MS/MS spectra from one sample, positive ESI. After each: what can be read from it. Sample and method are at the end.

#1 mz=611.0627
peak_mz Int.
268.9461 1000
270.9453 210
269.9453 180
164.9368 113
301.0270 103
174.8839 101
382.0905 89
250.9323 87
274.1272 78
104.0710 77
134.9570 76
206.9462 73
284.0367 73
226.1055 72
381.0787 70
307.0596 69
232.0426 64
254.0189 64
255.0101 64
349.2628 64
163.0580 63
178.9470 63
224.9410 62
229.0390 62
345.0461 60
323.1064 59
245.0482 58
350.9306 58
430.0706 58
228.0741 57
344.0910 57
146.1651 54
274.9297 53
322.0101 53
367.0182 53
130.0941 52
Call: Low-mass fragments fit 146.1651 C7H20N3+, 104.0710 C4H10NO2+. Retention time: 0.4 min.

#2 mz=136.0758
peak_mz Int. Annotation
107.0491 1000 C7H7O+ (loss of CH3N)
91.0551 592 C7H7+ (loss of CH3NO)
119.0474 175
120.0476 172
103.0521 171
121.0669 170
118.0628 160
94.0406 99
93.0352 98
108.0526 90
117.0535 89
77.0377 85 C6H5+ (loss of C2H5NO)
104.0526 85
85.0036 82
109.0563 76
101.0364 62
134.0595 59
119.0711 57
89.0396 55 C7H5+ (loss of CH5NO)
91.0243 53
120.0776 48
92.0568 45
106.0723 40
118.0392 39
93.0685 37
78.9801 36
Call: The ion is C8H10NO+. A better scan would help confirm this. Retention time: 0.6 min.

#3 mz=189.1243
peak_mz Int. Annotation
84.0810 1000 C5H10N+ (loss of C3H7NO3)
88.0217 252
85.0852 201
126.0929 177
110.0700 80
130.0868 80 C6H12NO2+ (loss of C2H5NO)
119.0624 72
174.0845 71
84.0385 69
146.0642 69
97.0924 65
127.0975 64
100.0715 61
129.1004 61
110.0992 55
154.0501 55
131.0916 54
127.0527 50
145.0710 49
144.1146 47
133.0339 40
113.0585 39
127.9305 39
124.0251 38
112.0713 37
111.0066 35
116.0892 35
142.0312 35
Call: Tentatively N-alpha-acetyllysine, CC(=O)NC(CCCCN)C(=O)O (C8H16N2O3, [M+H]+). Class: Carboxylic acids and derivatives. Retention time: 0.4 min.
Chance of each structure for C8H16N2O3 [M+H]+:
  56% N-alpha-acetyllysine, CC(=O)NC(CCCCN)C(=O)O
  44% something else

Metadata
Source: Solanum tuberosum
MS platform: maXis Impact
Run details: strain: All Red; method: C18 reversed-phase, positive polarity, maXis Impact; material: potato tuber; flesh color: Red; treatment: Steamed
Project: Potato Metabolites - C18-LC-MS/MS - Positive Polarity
Tags: Potato metabolites
